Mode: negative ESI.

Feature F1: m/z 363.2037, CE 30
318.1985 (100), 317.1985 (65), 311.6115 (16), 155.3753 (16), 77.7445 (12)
Ion formula C17H31O8-; adduct and structure open. This scan alone may not settle the call. Some main peaks are unassigned, so the spectrum may be mixed. Observed at 438 s.

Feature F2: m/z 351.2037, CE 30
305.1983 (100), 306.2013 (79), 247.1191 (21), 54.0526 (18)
Ion formula C16H31O8-; adduct and structure open. This scan alone may not settle the call. Observed at 437 s.
Peak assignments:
- 305.1983 C15H29O6- (loss of CH2O2)
- 247.1191 C11H19O6-

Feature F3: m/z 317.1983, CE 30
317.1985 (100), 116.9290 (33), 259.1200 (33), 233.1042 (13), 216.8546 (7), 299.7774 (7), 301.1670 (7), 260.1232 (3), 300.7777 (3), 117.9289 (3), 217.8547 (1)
Ion formula C16H29O6-; adduct and structure open. This ion alone may not settle the call. The spectrum may be mixed. Observed at 436 s.
Peak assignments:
- 317.1985 C16H29O6- (precursor)
- 301.1670 C15H25O6- (loss of CH4)
- 259.1200 C12H19O6- (loss of C4H10)
- 233.1042 C10H17O6- (loss of C6H12)

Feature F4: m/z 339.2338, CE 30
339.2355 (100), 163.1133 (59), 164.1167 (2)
Tentatively 2,2`-Methylenebis(6-tert-butyl-p-cresol), Cc1cc(Cc2cc(C)cc(C(C)(C)C)c2O)c(O)c(C(C)(C)C)c1 or a related isomer (C23H32O2, [M-H]-). Class: Benzene and substituted derivatives. Observed at 444 s.
Ranked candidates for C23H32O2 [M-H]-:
- 0.48 2,2`-Methylenebis(6-tert-butyl-p-cresol), Cc1cc(Cc2cc(C)cc(C(C)(C)C)c2O)c(O)c(C(C)(C)C)c1
- 0.05 Cc1ccc(Cc2ccc(C)c(C(C)(C)C)c2O)c(O)c1C(C)(C)C
- 0.05 2-[(2-hydroxy-5-pentylphenyl)methyl]-4-pentylphenol, CCCCCc1ccc(O)c(Cc2cc(CCCCC)ccc2O)c1
- 0.03 Cc1cc(Cc2cc(C)cc(C(C)(C)C)c2O)c(O)c(CC(C)C)c1
- 0.39 not listed
Peak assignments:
- 339.2355 C23H31O2- (precursor)
- 163.1133 C11H15O-

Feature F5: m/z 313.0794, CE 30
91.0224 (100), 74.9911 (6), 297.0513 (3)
Formula candidates: C11H21O6S2- (67% of fragment height). The first would be C11H22O6S2 as [M-H]-. Assuming C11H21O6S2-: fragment formulas: 91.0224 C3H7OS-, 74.9911 C2H3OS-. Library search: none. Observed at 435 s.

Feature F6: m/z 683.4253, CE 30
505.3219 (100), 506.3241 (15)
Formula candidates: C34H59N4O10- (92% of fragment height). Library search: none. Observed at 443 s.

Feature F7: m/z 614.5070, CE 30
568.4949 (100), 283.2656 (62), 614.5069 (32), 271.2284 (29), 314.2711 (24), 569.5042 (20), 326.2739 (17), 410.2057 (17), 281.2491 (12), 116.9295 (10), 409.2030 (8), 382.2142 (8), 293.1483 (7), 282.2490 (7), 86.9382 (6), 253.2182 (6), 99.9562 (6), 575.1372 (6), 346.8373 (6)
Ion formula probably C36H69O7-. The selected precursor is its M+1 isotope peak. Observed at 443 s.

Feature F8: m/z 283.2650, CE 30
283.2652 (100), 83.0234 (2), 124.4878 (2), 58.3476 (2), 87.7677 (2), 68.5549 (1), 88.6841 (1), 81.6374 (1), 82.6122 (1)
Ion formula C18H35O2-; adduct and structure open. This scan alone may not settle the call. Observed at 444 s.

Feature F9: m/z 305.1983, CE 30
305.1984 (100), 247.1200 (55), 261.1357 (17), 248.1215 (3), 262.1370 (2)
Likely formula C15H30O6 ([M-H]-, ion C15H29O6-). This ion alone may not settle the call. Observed at 436 s.
Peak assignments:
- 305.1984 C15H29O6- (precursor)
- 261.1357 C12H21O6- (loss of C3H8)
- 247.1200 C11H19O6- (loss of C4H10)

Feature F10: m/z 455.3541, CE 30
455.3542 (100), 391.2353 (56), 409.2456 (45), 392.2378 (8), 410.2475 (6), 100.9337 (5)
Likely formula C30H48O3 ([M-H]-, ion C30H47O3-). Some main peaks are unassigned, so the spectrum may be mixed. The spectrum may be mixed. Observed at 440 s.

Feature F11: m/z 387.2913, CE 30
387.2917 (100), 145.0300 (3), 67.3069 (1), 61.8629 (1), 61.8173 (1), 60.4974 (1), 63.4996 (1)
Ion formula C25H39O3-; adduct and structure open. This scan alone may not settle the call. Observed at 440 s.

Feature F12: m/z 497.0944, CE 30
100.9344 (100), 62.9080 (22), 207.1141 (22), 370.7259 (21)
Reads as inorganic or metal-containing ion. Observed at 435 s.

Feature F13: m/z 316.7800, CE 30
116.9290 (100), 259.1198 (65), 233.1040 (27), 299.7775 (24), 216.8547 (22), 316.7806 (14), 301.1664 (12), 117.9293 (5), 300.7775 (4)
Reads as inorganic or metal-containing ion. The spectrum may be mixed. Observed at 438 s.

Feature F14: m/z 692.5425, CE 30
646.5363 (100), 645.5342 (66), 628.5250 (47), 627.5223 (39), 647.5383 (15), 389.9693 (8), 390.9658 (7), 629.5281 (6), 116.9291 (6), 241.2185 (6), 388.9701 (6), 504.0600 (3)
Reads as inorganic or metal-containing ion. Observed at 439 s.

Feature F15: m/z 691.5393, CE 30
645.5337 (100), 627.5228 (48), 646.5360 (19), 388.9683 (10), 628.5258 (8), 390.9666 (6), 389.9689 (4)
Reads as inorganic or metal-containing ion. Observed at 443 s.

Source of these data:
Sample origin: Acinetobacter johnsonii
Mass spectrometer: Thermo Orbitrap Exploris 120
Study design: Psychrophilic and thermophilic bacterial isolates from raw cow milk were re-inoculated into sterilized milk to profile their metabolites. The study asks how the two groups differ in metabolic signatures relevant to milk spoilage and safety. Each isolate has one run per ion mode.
Run details: method: negative ion mode; treatment: psychrophilic isolate inoculated, 6.5 C for 10 days; material: sterilized milk culture; group: psychrophile; strain: isolate F22
Data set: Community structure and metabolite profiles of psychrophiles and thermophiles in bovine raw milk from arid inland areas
